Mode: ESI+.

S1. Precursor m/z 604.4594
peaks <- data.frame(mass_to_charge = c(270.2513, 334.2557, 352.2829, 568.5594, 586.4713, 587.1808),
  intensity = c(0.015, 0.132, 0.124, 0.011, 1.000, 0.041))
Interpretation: Composition C33H66NO6S+; not identified further. This scan alone may not settle the call. Much of the strong signal is not assigned to this ion. Eluted at 801 s.

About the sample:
Source given for the study: soil microbial community
MS platform: LTQ Orbitrap Velos Pro
Study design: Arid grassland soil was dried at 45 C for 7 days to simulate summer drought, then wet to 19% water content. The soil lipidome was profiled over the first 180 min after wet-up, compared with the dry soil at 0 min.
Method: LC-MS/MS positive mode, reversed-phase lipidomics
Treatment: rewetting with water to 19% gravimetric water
Material: arid grassland soil
Time: 20 min after wet-up
Study: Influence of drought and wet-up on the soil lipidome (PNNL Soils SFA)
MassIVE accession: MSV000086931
